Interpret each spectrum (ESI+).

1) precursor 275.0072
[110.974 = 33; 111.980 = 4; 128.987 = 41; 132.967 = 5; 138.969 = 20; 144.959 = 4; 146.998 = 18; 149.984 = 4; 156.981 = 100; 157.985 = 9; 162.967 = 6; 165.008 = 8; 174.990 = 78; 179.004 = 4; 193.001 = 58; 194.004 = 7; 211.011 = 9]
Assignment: Reads as metal adduct ion. Confidence 0.84. Elutes at 20 s.

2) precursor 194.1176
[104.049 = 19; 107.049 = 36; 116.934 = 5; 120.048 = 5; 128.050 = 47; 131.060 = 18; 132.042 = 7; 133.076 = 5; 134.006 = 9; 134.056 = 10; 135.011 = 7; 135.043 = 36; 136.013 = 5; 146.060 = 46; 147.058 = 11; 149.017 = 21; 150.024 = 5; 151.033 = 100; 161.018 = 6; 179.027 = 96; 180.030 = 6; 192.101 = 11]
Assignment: Best ion formula, uncertain: C11H16NO2+. Much of the strong signal is not assigned to this ion. Elutes at 160 s.

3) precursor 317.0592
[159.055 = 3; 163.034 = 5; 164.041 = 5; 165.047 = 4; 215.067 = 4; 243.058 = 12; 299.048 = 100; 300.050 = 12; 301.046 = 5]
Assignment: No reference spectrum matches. No confident formula. Losses from the precursor: H2O to 299.048, C2H2O3 to 243.058. Elutes at 169 s.

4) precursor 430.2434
[81.070 = 3; 99.044 = 5 = C5H7O2+; 102.092 = 6 = C5H12NO+; 115.039 = 12 = C5H7O3+ (*C(=O)CCC(=O)OC); 123.117 = 17 = C9H15+; 159.065 = 42 = C7H11O4+ (*CCOC(=O)CCC(=O)OC); 176.090 = 3; 216.123 = 100 = C10H18NO4+; 217.126 = 12; 242.137 = 7; 430.243 = 9 = C21H36NO8+ precursor]
Assignment: [M+H]+ of C21H35NO8, probably COC(=O)CCC(=O)OCCN1C(C)(C)CC(OC(=O)CCC(=O)OC)CC1(C)C. Class: Carboxylic acids and derivatives. Confidence 0.78. Elutes at 209 s.
Chance of each structure for C21H35NO8 [M+H]+: COC(=O)CCC(=O)OCCN1C(C)(C)CC(OC(=O)CCC(=O)OC)CC1(C)C: 78%; other: 22%

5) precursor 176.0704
[103.055 = 14 = C8H7+ loss of C2H3NO2; 117.058 = 3; 130.065 = 100 = C9H8N+ indolylmethyl (quinolinium); 131.068 = 10]
Assignment: [M+H]+ of C10H9NO2, probably Indole-3-acetic acid, O=C(O)Cc1c[nH]c2ccccc12. Class: Indoles and derivatives. Confidence 0.71. Elutes at 209 s.
Chance of each structure for C10H9NO2 [M+H]+: Indole-3-acetic acid, O=C(O)Cc1c[nH]c2ccccc12: 71%; other: 29%

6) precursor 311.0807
[92.050 = 15 = C6H6N+ (*c1ccc(N)cc1); 108.045 = 41 = C6H6NO+; 127.051 = 4; 141.053 = 5; 154.061 = 10 = C6H8N3O2+ (*Nc1cc(OC)nc(OC)n1); 155.068 = 6; 156.011 = 35 = C6H6NO2S+ (*S(=O)(=O)c1ccc(N)cc1); 156.077 = 100 = C6H10N3O2+ (*Nc1cc(OC)nc(OC)n1); 157.079 = 7; 173.059 = 8; 218.023 = 8 = C6H8N3O4S+ (*S(=O)(=O)Nc1cc(OC)nc(OC)n1); 230.079 = 4; 245.103 = 9 = C12H13N4O2+ loss of H2O2S; 311.081 = 12 = C12H15N4O4S+ precursor]
Assignment: [M+H]+ of C12H14N4O4S, probably Sulfadimethoxine, COc1cc(NS(=O)(=O)c2ccc(N)cc2)nc(OC)n1. Class: Benzene and substituted derivatives. Confidence 0.79. Elutes at 235 s.
Chance of each structure for C12H14N4O4S [M+H]+: Sulfadimethoxine, COc1cc(NS(=O)(=O)c2ccc(N)cc2)nc(OC)n1: 79%; sulphamoprine, COc1cc(OC)nc(NS(=O)(=O)c2ccc(N)cc2)n1: 9%; Sulfadoxine, COc1ncnc(NS(=O)(=O)c2ccc(N)cc2)c1OC: 5%; other: 7%

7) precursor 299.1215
[91.054 = 4; 115.054 = 23 = C9H7+; 117.070 = 39 = C9H9+; 118.074 = 4; 132.068 = 4; 163.032 = 33 = C8H7N2S+; 164.039 = 39; 165.048 = 100 = C8H9N2S+; 166.050 = 9; 281.109 = 59 = C17H17N2S+ loss of H2O; 282.114 = 10; 283.112 = 4]
Assignment: [M+H]+ of C17H18N2OS; best candidate, uncertain: Cc1ccc2nc(SCC(C)(O)c3ccccc3)[nH]c2c1. Class: Benzimidazoles. Confidence 0.64. Elutes at 237 s.
Chance of each structure for C17H18N2OS [M+H]+: Cc1ccc2nc(SCC(C)(O)c3ccccc3)[nH]c2c1: 64%; other: 36%

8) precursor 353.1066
[118.064 = 4; 130.062 = 4; 145.076 = 100 = C9H9N2+; 146.080 = 11; 163.033 = 17 = C8H7N2S+; 165.049 = 25 = C8H9N2S+; 166.050 = 4; 171.055 = 7 = C10H7N2O+; 174.055 = 4 = C10H8NO2+; 178.042 = 7; 180.058 = 7 = C8H10N3S+; 189.067 = 3]
Assignment: Best ion formula, uncertain: C18H17N4O2S+. Confidence 0.73. Elutes at 240 s.

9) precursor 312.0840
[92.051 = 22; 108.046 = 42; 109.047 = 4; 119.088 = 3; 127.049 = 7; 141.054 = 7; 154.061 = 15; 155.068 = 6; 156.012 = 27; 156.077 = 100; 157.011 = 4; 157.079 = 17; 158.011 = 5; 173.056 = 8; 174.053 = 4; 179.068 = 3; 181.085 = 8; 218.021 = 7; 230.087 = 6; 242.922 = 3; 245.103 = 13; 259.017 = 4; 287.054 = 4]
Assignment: [M+H]+ of C12H14N4O4S; a weak lead is Sulfadimethoxine, COc1cc(NS(=O)(=O)c2ccc(N)cc2)nc(OC)n1 or something close to it. What was isolated is the M+1 isotope of that ion. Confidence 0.52. Elutes at 244 s.

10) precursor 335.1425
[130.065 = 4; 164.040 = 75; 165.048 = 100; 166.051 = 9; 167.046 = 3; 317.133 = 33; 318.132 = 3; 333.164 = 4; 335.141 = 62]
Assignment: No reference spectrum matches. Formula candidates: C17H23N2O3S+ (69% of fragment height). Top candidate: [M+H]+ of C17H22N2O3S. If C17H23N2O3S+: assigned ions: 317.133 C17H21N2O2S+, 165.048 C8H9N2S+. Losses from the precursor: H2O to 317.133. Elutes at 247 s.

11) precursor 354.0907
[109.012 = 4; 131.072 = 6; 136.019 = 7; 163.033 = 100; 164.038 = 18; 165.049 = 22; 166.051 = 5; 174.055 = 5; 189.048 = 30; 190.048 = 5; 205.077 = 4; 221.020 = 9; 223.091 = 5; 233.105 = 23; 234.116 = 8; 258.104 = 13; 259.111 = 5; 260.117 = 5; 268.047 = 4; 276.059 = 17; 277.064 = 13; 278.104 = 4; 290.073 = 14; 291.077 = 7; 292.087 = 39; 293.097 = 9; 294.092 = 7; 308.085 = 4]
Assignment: Best ion formula, uncertain: C18H16N3O3S+. Elutes at 264 s.

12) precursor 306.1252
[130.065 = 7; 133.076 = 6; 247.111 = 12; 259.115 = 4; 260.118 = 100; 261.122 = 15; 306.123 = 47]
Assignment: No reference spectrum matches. No confident formula. By mass alone: 133.076 C8H9N2+, 130.065 C9H8N+. Elutes at 265 s.

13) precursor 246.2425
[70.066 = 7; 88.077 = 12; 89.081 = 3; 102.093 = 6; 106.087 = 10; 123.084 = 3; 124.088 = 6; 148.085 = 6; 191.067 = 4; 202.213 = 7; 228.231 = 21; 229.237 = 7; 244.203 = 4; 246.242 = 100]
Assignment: The ion is C14H32NO2+. A better scan would help confirm this. Elutes at 274 s.

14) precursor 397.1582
[107.048 = 13; 108.055 = 6; 111.045 = 7; 121.030 = 15; 123.080 = 8 = C8H11O+; 135.082 = 38; 145.062 = 6; 149.059 = 100 = C9H9O2+; 149.096 = 5 = C10H13O+; 150.064 = 8; 159.081 = 24 = C11H11O+; 165.047 = 37 = C8H9N2S+; 166.053 = 9 = C5H12NO3S+; 181.081 = 6; 187.111 = 12 = C13H15O+; 189.095 = 6 = C9H17O2S+; 205.085 = 14; 205.121 = 18 = C13H17O2+; 215.066 = 6; 233.117 = 91 = C14H17O3+; 234.120 = 14; 247.086 = 6 = C16H11N2O+; 395.226 = 7]
Assignment: Best ion formula, uncertain: C22H25N2O3S+. Confidence 0.56. Elutes at 312 s.

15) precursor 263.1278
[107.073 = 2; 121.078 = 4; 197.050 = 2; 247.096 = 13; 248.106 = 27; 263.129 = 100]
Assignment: Best ion formula, uncertain: C15H19O4+. A better scan would help confirm this. Elutes at 314 s.

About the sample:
Source: Diceros bicornis
Instrument: maXis
Preparation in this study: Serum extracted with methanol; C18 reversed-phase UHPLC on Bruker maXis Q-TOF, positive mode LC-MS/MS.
Extract: methanol
Material: serum
Treatment: digested
Dataset: SD Zoo - Rhino serum - 2020
